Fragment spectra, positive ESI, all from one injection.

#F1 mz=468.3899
{87.968, 0.05}
{89.060, 0.98}
{111.885, 0.06}
{133.086, 0.89}
{177.098, 0.07}
{177.112, 0.47}
{280.008, 0.07}
{283.175, 1.00} [C12H27O7+]
{355.341, 0.06}
Interpretation: Ion C24H54NO7+, likely [M+NH4]+ of C24H50O7; structure open. Class: Organooxygen compounds. Estimated probability 0.88.
Possible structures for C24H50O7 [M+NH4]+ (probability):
  0.15 Hexaethylene glycol monododecyl ether, CCCCCCCCCCCCOCCOCCOCCOCCOCCOCCO
  0.05 CCCCCCCCCCC(C)OCCOCCOCCOCCOCCOCCO (in silico)
  0.04 CCCCCCCC(CCCC)OCCOCCOCCOCCOCCOCCO
  0.76 other

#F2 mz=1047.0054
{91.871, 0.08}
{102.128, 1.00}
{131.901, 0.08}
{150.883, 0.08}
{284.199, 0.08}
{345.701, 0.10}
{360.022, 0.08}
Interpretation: Tentative composition C67H132NO6+. Estimated probability 0.72.

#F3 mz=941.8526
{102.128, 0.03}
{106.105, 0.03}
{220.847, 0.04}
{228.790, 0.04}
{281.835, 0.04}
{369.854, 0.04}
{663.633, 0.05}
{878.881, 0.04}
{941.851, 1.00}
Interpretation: Composition C59H114NaO6+; not identified further. This ion alone may not settle the call.

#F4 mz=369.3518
{95.086, 0.07} [C7H11+]
{109.102, 0.07} [C8H13+]
{128.144, 0.22}
{135.117, 0.07} [C10H15+]
{149.133, 0.09} [C11H17+]
{161.133, 0.20} [C12H17+]
{175.148, 0.08} [C13H19+]
{213.197, 0.15}
{215.180, 0.14} [C16H23+]
{369.352, 1.00} [precursor]
Interpretation: Composition C27H45+; not identified further. Class: Steroids and steroid derivatives. Estimated probability 1.00.

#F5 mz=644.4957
{56.938, 0.05}
{59.050, 0.07} [C3H7O+]
{66.045, 0.06}
{89.060, 1.00} [C4H9O2+]
{113.091, 0.05}
{133.086, 0.83} [C6H13O3+]
{177.113, 0.37} [C8H17O4+]
{332.936, 0.07}
{459.278, 0.36}
{493.067, 0.07}
Interpretation: Ion C32H70NO11+, likely [M+NH4]+ of C32H66O11; structure open. Class: Organooxygen compounds. Estimated probability 0.88.
Possible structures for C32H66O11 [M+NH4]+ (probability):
  0.37 CCCCCCCCCCCCOCCOCCOCCOCCOCCOCCOCCOCCOCCOCCO
  0.06 CC(C)CC(C)CC(CC(C)C)OCCOCCOCCOCCOCCOCCOCCOCCOCCOCCO
  0.04 CCCCCCCCCCC(C)OCCOCCOCCOCCOCCOCCOCCOCCOCCOCCO (in silico)
  0.53 other

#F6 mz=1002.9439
{271.146, 0.17}
{377.872, 0.17}
{591.537, 0.26} [C38H71O4+]
{703.658, 1.00} [C46H87O4+]
{729.671, 0.36}
{867.952, 0.19}
{964.294, 0.20}
Interpretation: Tentatively CCCCCCCC=CC(CCCCCCCC(=O)OCC(C=CCCCCCCC(=O)OCC(CC)CCCC)CCCCCCCC)COC(=O)CCCCCCCCCCCCCCCCC or a related isomer (C64H120O6, [M+NH4]+). Estimated probability 0.50.

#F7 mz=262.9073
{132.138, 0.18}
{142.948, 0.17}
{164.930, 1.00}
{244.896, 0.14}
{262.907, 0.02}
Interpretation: Reads as inorganic or metal-containing ion. Estimated probability 0.80.

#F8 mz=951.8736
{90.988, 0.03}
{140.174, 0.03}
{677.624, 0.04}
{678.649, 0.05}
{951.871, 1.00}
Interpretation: Composition C61H116NaO5+; not identified further. This ion alone may not settle the call.

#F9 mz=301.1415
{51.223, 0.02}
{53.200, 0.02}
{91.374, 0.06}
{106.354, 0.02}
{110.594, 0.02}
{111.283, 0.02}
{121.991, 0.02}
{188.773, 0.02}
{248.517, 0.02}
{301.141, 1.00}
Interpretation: Composition C16H22NaO4+; not identified further. This ion alone may not settle the call.

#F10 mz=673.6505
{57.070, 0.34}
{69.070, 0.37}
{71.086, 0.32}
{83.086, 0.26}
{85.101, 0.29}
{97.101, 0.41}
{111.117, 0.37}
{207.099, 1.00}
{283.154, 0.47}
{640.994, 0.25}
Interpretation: Small ions: 111.117 C8H15+, 97.101 C7H13+, 85.101 C6H13+, 83.086 C6H11+, 71.086 C5H11+, 69.070 C5H9+, 57.070 C4H9+.

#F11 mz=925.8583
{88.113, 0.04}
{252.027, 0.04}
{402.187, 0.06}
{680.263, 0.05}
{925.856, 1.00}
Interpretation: Tentative composition C59H114NaO5+. This ion alone may not settle the call.

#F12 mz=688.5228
{89.060, 1.00} [C4H9O2+]
{124.055, 0.10}
{130.101, 0.12}
{133.086, 0.86} [C6H13O3+]
{177.112, 0.37} [C8H17O4+]
{198.917, 0.10}
{209.136, 0.11}
{242.767, 0.09}
{503.306, 0.12} [C22H47O12+]
{514.675, 0.11}
Interpretation: Ion C34H74NO12+, likely [M+NH4]+ of C34H70O12; structure open. Class: Organooxygen compounds. Estimated probability 0.85.
Possible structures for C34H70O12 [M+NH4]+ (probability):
  0.36 CCCCCCCCCCCCOCCOCCOCCOCCOCCOCCOCCOCCOCCOCCOCCO
  0.04 CCCCCCCCCCC(C)OCCOCCOCCOCCOCCOCCOCCOCCOCCOCCOCCO (in silico)
  0.60 other

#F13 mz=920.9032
{67.985, 0.12}
{71.086, 0.22} [C5H11+]
{86.896, 0.12}
{302.685, 0.15}
{311.106, 0.14}
{321.936, 0.15}
{491.275, 0.15}
{647.632, 1.00} [C43H83O3+]
{906.533, 0.16}
Interpretation: Ion C59H118NO5+, likely [M+NH4]+ of C59H114O5; structure open. Estimated probability 0.81.

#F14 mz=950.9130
{109.990, 0.11}
{123.117, 0.12} [C9H15+]
{319.186, 0.14}
{342.888, 0.13}
{677.643, 1.00} [C44H85O4+]
{691.657, 0.21}
Interpretation: Ion C60H120NO6+, likely [M+NH4]+ of C60H116O6; structure open. Estimated probability 0.72.

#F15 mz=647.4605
{57.070, 0.06} [C4H9+]
{59.050, 0.04}
{71.086, 0.17} [C5H11+]
{85.101, 0.05} [C6H13+]
{273.746, 0.03}
{293.366, 0.03}
{389.254, 0.03}
{441.291, 0.05}
{489.579, 0.04}
{647.459, 1.00} [precursor]
Interpretation: Tentative composition C42H64O3P+. Estimated probability 0.67.
Possible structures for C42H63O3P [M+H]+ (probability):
  0.08 tris[2-(2-ethylhexyl)phenyl] phosphite, CCCCC(CC)Cc1ccccc1OP(Oc1ccccc1CC(CC)CCCC)Oc1ccccc1CC(CC)CCCC
  0.05 CCC(Cc1ccc(OP(=O)(Oc2ccc(CC(CC)C(C)(C)C)cc2)c2ccc(CC(CC)C(C)(C)C)cc2)cc1)C(C)(C)C
  0.03 tris[4-(2-ethylhexyl)phenyl] phosphite, CCCCC(CC)Cc1ccc(OP(Oc2ccc(CC(CC)CCCC)cc2)Oc2ccc(CC(CC)CCCC)cc2)cc1
  0.84 other

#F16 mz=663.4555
{59.050, 0.04}
{87.963, 0.04}
{157.820, 0.04}
{326.334, 0.04}
{439.204, 0.17} [C26H32O4P+]
{495.265, 1.00} [C30H40O4P+]
{551.330, 0.98} [C34H48O4P+]
{607.391, 0.46} [C38H56O4P+ (C4H8 lost)]
{663.453, 0.05} [precursor]
Interpretation: Likely Tris(2,4-di-tert-butylphenyl)phosphate, CC(C)(C)c1ccc(OP(=O)(Oc2ccc(C(C)(C)C)cc2C(C)(C)C)Oc2ccc(C(C)(C)C)cc2C(C)(C)C)c(C(C)(C)C)c1 (C42H63O4P, [M+H]+). Estimated probability 0.80.
Possible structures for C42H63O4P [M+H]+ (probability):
  0.80 Tris(2,4-di-tert-butylphenyl)phosphate, CC(C)(C)c1ccc(OP(=O)(Oc2ccc(C(C)(C)C)cc2C(C)(C)C)Oc2ccc(C(C)(C)C)cc2C(C)(C)C)c(C(C)(C)C)c1
  0.04 tris(3,5-ditert-butylphenyl) phosphate, CC(C)(C)c1cc(OP(=O)(Oc2cc(C(C)(C)C)cc(C(C)(C)C)c2)Oc2cc(C(C)(C)C)cc(C(C)(C)C)c2)cc(C(C)(C)C)c1
  0.16 other

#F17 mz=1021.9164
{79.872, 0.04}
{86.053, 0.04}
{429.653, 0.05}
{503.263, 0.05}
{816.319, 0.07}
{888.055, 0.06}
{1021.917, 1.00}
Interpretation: Composition C65H122NaO6+; not identified further. This ion alone may not settle the call.

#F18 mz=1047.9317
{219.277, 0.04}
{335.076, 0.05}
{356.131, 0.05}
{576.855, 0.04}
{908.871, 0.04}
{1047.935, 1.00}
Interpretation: Composition C67H124NaO6+; not identified further. This ion alone may not settle the call.

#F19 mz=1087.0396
{88.112, 1.00}
{128.076, 0.06}
{435.489, 0.06}
{554.150, 0.07}
{914.960, 0.07} [C62H124NO2+]
Interpretation: Tentative composition C70H136NO6+. Estimated probability 0.55.

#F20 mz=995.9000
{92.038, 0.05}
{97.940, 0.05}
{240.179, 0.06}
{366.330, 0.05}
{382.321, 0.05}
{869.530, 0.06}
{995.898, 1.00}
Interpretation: Composition C63H120NaO6+; not identified further. This ion alone may not settle the call.

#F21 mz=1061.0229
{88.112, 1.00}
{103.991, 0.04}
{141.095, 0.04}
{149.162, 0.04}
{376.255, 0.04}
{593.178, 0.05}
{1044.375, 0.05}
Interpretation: Tentative composition C68H134NO6+. Estimated probability 0.72.

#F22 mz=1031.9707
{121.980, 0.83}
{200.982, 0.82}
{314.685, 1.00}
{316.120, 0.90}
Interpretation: Composition C65H127N2O6+; not identified further. This ion alone may not settle the call. Some main peaks are unassigned, so the spectrum may be mixed.

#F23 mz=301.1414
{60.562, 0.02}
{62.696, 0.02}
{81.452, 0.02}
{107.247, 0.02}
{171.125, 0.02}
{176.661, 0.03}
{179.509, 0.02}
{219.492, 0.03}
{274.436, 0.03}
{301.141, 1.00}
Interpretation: Composition C16H22NaO4+; not identified further. This ion alone may not settle the call.

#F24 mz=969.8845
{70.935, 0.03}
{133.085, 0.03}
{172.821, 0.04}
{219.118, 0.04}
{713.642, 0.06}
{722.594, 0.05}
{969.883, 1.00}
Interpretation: Tentative composition C63H117O6+.

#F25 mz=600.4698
{59.050, 0.05} [C3H7O+]
{89.060, 0.67} [C4H9O2+]
{133.086, 0.72} [C6H13O3+]
{177.112, 0.37} [C8H17O4+]
{222.141, 0.05}
{284.889, 0.23}
{386.838, 0.50}
{404.848, 1.00}
{415.254, 0.30} [C18H39O10+]
{420.217, 0.05}
Interpretation: Likely Polidocanol, CCCCCCCCCCCCOCCOCCOCCOCCOCCOCCOCCOCCOCCO or a close isomer (C30H62O10, [M+NH4]+). Class: Organooxygen compounds. Estimated probability 0.88.
Possible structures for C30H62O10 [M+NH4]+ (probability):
  0.88 Polidocanol, CCCCCCCCCCCCOCCOCCOCCOCCOCCOCCOCCOCCOCCO
  0.12 other

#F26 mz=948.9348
{71.086, 0.13} [C5H11+]
{190.223, 0.15}
{446.824, 0.15}
{675.663, 1.00} [C45H87O3+]
{776.883, 0.17}
Interpretation: Tentative composition C61H122NO5+.

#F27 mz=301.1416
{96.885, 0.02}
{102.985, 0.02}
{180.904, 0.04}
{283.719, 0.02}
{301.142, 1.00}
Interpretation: Composition C16H22NaO4+; not identified further. This ion alone may not settle the call.

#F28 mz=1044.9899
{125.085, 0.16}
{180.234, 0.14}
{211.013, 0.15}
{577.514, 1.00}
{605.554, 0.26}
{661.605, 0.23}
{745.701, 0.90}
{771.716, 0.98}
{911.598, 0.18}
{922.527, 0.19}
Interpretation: Tentative composition C67H130NO6+.

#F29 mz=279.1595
{57.070, 0.04}
{149.024, 1.00} [C8H5O3+]
{167.034, 0.03}
{180.904, 0.03}
{191.071, 0.01}
{205.086, 0.03}
{209.082, 0.01}
Interpretation: [M+H]+ of C16H22O4; best candidate, uncertain: MEHP, CCCCC(CC)COC(=O)c1ccccc1C(=O)O. Class: Benzene and substituted derivatives. Estimated probability 0.65.
Possible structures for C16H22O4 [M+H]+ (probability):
  0.65 MEHP, CCCCC(CC)COC(=O)c1ccccc1C(=O)O
  0.04 Octyl hydrogen phthalate, CCCCCCCCOC(=O)c1ccccc1C(=O)O
  0.31 other

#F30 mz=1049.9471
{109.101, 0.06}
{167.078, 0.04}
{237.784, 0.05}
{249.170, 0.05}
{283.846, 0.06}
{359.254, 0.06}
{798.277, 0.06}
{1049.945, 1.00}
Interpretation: Tentative composition C67H126NaO6+. This ion alone may not settle the call.

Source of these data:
Source: Homo sapiens
MS platform: Thermo Q Exactive Orbitrap
Preparation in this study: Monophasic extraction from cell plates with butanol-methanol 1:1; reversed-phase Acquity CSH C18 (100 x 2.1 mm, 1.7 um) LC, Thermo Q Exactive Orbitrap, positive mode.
Strain: 22Rv1
Extract: butanol-methanol 1:1
Material: prostate cancer cells
Genotype: wild type control
Sample: condition: 22rv1_CTL
Study: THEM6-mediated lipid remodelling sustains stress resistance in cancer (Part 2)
